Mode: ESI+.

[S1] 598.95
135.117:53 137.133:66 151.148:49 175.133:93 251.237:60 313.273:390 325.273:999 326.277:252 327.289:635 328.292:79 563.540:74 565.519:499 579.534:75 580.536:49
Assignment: Fragments with one fitting formula: 137.133 C10H17+, 135.117 C10H15+. Retention 3739 s.

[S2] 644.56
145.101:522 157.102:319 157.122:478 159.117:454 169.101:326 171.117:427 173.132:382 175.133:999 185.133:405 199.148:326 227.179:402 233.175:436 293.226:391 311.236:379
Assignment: Fragments with one fitting formula: 169.101 C13H13+, 157.102 C12H13+, 145.101 C11H13+. Retention 3739 s.

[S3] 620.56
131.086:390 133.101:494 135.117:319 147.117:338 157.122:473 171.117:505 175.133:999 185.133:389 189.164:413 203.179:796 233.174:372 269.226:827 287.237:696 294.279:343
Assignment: Fragments with one fitting formula: 147.117 C11H15+, 135.117 C10H15+, 131.086 C10H11+. Retention 3740 s.

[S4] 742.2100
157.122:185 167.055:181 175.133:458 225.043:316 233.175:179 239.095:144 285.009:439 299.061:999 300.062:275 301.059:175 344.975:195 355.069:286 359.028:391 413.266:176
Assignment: Likely siloxane background ion. (p = 0.95). Retention 3741 s.

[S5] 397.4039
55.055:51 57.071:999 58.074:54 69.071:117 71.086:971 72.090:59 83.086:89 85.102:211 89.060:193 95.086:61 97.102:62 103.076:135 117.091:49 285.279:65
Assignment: Fragments with one fitting formula: 103.076 C5H11O2+, 97.102 C7H13+, 95.086 C7H11+, 89.060 C4H9O2+, 85.102 C6H13+, 83.086 C6H11+, 71.086 C5H11+, 69.071 C5H9+. Often a marker: 89.060 (polyethylene glycol unit); isomers are possible. Retention 3741 s.

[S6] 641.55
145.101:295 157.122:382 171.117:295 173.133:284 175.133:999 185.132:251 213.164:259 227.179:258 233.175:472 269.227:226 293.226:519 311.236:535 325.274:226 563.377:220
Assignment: No annotation. Retention 3742 s.

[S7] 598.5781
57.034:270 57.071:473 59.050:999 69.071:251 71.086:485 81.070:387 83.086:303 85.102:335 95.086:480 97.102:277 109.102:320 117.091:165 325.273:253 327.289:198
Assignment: Fragments with one fitting formula: 117.091 C6H13O2+, 109.102 C8H13+, 97.102 C7H13+, 95.086 C7H11+, 85.102 C6H13+, 83.086 C6H11+, 81.070 C6H9+, 71.086 C5H11+, 69.071 C5H9+, 59.050 C3H7O+. Retention 3742 s.

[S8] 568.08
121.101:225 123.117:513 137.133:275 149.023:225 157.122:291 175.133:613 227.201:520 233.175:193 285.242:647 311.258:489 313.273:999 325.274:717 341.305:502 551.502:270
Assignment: Fragments with one fitting formula: 137.133 C10H17+, 123.117 C9H15+, 121.101 C9H13+. Retention 3743 s.

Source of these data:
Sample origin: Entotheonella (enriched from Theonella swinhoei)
Acquired on: Q Exactive
Study: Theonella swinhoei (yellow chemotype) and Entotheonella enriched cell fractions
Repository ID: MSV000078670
